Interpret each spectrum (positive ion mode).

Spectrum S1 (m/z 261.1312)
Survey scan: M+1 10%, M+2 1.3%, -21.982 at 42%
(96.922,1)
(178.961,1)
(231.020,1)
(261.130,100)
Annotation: Ion formula C10H22NaO6+; adduct and structure open. Another ion of the same compound would help confirm this. Retention time: 75 s.

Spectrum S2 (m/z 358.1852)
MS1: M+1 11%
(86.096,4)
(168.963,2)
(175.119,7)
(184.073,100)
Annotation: Ranked ion formulas (unconfirmed): C17H28NO7+ 0.46. Retention time: 76 s.

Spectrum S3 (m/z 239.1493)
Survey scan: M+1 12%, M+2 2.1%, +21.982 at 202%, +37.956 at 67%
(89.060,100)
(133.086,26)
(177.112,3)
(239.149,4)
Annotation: Likely pentaethylene glycol, OCCOCCOCCOCCOCCO (C10H22O6, [M+H]+). Retention time: 76 s.
Assigned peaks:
239.149 precursor
133.086 C6H13O3+ (*CCOCCOCCO)
89.060 C4H9O2+ (*CCOCCO)
Structure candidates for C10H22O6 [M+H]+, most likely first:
pentaethylene glycol, OCCOCCOCCOCCOCCO: 89%
not listed: 11%

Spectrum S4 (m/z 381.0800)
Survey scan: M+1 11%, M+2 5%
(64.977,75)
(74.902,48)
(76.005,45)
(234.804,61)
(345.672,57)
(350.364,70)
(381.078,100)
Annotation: Likely inorganic or metal-containing ion. Retention time: 103 s.

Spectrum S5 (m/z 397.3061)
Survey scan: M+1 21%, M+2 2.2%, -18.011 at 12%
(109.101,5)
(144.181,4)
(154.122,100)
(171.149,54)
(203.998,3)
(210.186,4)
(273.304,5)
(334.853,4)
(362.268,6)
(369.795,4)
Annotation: Tentative composition C22H41N2O4+. Retention time: 233 s.
Assigned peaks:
362.268 C22H36NO3+ (loss of H2O + NH3)
171.149 C9H19N2O+
154.122 C9H16NO+
109.101 C8H13+

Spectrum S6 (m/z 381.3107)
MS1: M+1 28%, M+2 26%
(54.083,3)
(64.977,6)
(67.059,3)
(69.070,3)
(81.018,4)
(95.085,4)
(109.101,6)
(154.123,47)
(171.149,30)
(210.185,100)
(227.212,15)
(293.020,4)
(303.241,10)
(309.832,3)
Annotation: C22H41N2O3+; most likely C22H40N2O3 as [M+H]+. No structure assigned. Retention time: 274 s.
Assigned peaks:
227.212 C13H27N2O+
210.185 C13H24NO+
171.149 C9H19N2O+
154.123 C9H16NO+
109.101 C8H13+

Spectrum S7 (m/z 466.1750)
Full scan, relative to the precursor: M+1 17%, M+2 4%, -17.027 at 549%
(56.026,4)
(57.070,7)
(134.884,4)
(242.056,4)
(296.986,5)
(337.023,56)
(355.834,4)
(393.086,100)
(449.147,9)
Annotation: By mass alone: 57.070 C4H9+. Ranked ion formulas (unconfirmed): C28H24N3O4+ 0.49. Retention time: 283 s.

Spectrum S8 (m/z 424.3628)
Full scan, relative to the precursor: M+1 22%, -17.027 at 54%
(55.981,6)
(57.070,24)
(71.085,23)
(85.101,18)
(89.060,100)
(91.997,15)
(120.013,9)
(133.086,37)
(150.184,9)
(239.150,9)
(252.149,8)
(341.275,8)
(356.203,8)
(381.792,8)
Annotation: Likely Laureth-5, CCCCCCCCCCCCOCCOCCOCCOCCOCCO or a close isomer (C22H46O6, [M+NH4]+). Class: Organooxygen compounds. Retention time: 338 s.
Assigned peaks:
85.101 C6H13+
71.085 C5H11+
57.070 C4H9+
Structure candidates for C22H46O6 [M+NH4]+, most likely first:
Laureth-5, CCCCCCCCCCCCOCCOCCOCCOCCOCCO: 71%
not listed: 29%

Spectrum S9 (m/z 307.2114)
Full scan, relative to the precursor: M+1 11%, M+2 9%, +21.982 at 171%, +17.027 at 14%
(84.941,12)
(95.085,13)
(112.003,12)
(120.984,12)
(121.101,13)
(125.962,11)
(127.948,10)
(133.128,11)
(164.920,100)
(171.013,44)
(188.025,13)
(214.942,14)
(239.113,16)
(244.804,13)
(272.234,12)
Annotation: By mass alone: 95.085 C7H11+. Retention time: 345 s.

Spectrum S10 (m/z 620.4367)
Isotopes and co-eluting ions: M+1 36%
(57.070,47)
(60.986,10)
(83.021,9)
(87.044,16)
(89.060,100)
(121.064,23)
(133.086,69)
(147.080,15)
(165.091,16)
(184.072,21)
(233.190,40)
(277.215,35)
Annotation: Tentatively CCCCCCCCc1ccc(OCCOCCOCCOCCOCCOCCOCCOCCOCCO)cc1 or a related isomer (C32H58O10, [M+NH4]+). Retention time: 350 s.
Assigned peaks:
277.215 C18H29O2+
233.190 C16H25O+
184.072 C9H12O4+•
165.091 C10H13O2+
147.080 C10H11O+
133.086 C6H13O3+
121.064 C8H9O+
89.060 C4H9O2+
87.044 C4H7O2+
57.070 C4H9+
Structure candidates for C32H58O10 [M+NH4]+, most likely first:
Igepal CA, CC(C)(C)CC(C)(C)c1ccc(OCCOCCOCCOCCOCCOCCOCCOCCOCCO)cc1: 30%
CCCCCCCCc1ccc(OCCOCCOCCOCCOCCOCCOCCOCCOCCO)cc1: 28%
not listed: 42%

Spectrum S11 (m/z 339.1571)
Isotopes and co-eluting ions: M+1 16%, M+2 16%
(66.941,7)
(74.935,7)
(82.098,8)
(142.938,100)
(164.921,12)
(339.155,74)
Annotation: Ion formula C14H28O7P+; adduct and structure open. Possibly formed in the source. Some main peaks are unassigned, so the spectrum may be mixed. Retention time: 356 s.

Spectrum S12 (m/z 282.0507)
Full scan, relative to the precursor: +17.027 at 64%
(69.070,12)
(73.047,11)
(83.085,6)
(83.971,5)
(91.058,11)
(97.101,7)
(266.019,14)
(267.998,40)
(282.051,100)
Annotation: By mass alone: 69.070 C5H9+. Retention time: 359 s.

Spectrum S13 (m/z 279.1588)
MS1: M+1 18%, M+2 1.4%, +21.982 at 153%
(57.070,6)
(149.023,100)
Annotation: Tentatively Dibutyl phthalate, CCCCOC(=O)c1ccccc1C(=O)OCCCC or a related isomer (C16H22O4, [M+H]+). Retention time: 359 s.
Assigned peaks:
149.023 C8H5O3+
57.070 C4H9+
Structure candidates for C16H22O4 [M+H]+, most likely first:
Dibutyl phthalate, CCCCOC(=O)c1ccccc1C(=O)OCCCC: 41%
Diisobutyl phthalate, CC(C)COC(=O)c1ccccc1C(=O)OCC(C)C: 10%
Octyl hydrogen phthalate, CCCCCCCCOC(=O)c1ccccc1C(=O)O: 8%
not listed: 41%

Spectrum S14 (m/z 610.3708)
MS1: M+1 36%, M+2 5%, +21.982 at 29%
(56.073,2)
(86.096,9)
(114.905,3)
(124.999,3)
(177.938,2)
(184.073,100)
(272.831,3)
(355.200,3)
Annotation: A weak lead: PC 21:1;O2, C29H56NO10P, [M+H]+. Retention time: 361 s.
Assigned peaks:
184.073 C5H15NO4P+
86.096 C5H12N+

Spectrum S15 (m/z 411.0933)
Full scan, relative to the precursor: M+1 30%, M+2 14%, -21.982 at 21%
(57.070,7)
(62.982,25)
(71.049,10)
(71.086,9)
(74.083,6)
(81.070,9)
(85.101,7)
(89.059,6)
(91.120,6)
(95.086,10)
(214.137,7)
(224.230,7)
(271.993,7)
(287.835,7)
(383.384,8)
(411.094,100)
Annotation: By mass alone: 95.086 C7H11+, 89.059 C4H9O2+, 85.101 C6H13+, 81.070 C6H9+, 71.086 C5H11+, 71.049 C4H7O+, 57.070 C4H9+. Commonly read as 89.059 (polyethylene glycol unit), though other structures fit. Retention time: 365 s.

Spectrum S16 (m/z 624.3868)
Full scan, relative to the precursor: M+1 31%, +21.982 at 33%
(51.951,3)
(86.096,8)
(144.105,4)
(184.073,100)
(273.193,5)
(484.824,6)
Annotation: Tentative composition C30H59NO10P+. Retention time: 367 s.
Assigned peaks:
184.073 C5H15NO4P+
86.096 C5H12N+

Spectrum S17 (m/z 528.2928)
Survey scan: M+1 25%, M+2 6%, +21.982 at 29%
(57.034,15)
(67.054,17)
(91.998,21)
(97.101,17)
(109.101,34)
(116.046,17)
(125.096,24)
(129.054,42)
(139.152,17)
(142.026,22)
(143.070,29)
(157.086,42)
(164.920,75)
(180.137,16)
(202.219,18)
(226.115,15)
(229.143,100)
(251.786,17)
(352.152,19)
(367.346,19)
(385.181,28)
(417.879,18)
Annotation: By mass alone: 157.086 C8H13O3+, 143.070 C7H11O3+, 129.054 C6H9O3+, 125.096 C8H13O+, 109.101 C8H13+, 97.101 C7H13+, 67.054 C5H7+, 57.034 C3H5O+. Retention time: 379 s.

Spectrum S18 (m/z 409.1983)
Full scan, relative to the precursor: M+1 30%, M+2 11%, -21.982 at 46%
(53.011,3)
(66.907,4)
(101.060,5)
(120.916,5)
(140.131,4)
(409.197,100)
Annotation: Tentative composition C23H30NaO5+. Retention time: 385 s.

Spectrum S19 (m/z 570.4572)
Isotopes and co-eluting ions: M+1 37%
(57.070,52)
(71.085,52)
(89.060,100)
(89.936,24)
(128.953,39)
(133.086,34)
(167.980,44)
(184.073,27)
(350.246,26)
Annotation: Tentative composition C29H64NO9+. Retention time: 395 s.
Assigned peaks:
184.073 C9H12O4+•
133.086 C6H13O3+
89.060 C4H9O2+
71.085 C5H11+
57.070 C4H9+
Structure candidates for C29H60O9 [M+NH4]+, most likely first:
CCCCCCCCCCCCCOCCOCCOCCOCCOCCOCCOCCOCCO: 30%
not listed: 70%

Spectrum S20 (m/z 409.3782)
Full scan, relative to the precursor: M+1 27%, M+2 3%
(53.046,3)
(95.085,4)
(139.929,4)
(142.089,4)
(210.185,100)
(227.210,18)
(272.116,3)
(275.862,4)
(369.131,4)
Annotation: Tentative composition C25H49N2O2+. Retention time: 398 s.
Assigned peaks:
210.185 C13H24NO+

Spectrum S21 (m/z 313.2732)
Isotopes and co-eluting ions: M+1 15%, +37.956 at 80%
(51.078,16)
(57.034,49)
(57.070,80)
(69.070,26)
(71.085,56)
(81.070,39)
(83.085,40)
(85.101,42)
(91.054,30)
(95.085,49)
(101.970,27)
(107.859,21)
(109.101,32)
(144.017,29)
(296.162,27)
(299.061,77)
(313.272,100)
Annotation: Likely the lipid MG 16:0 (C19H38O4, [M+H-H2O]+). Retention time: 414 s.
Assigned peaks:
313.272 precursor
109.101 C8H13+
95.085 C7H11+
91.054 C7H7+
85.101 C6H13+
83.085 C6H11+
81.070 C6H9+
71.085 C5H11+
69.070 C5H9+
57.070 C4H9+
57.034 C3H5O+

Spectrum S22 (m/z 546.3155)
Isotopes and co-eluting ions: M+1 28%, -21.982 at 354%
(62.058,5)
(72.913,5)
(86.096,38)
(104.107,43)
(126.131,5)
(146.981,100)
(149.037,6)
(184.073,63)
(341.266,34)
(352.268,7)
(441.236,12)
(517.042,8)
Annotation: Likely the lipid PC 17:0 (C25H50NO8P, [M+Na]+). Another ion of the same compound would help confirm this. Retention time: 420 s.
Assigned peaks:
441.236 C21H39NaO6P+
341.266 C18H38NaO4+
146.981 C2H5NaO4P+
104.107 C5H14NO+
86.096 C5H12N+

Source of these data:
Source: Homo sapiens
MS platform: Thermo Q Exactive Orbitrap
Preparation in this study: Cells washed with saline, scraped into cold methanol with internal standards; polar lipids analysed on a C18 column (A549 also on C30), positive mode, Q Exactive Orbitrap, full scan 220-2500 m/z at 140,000 resolution.
Time: 24 hours
Method: reversed phase C18, positive mode
Treatment: 13C3 serine tracer
Genotype: wild type
Strain: A549
Material: lung cancer cells
Dataset: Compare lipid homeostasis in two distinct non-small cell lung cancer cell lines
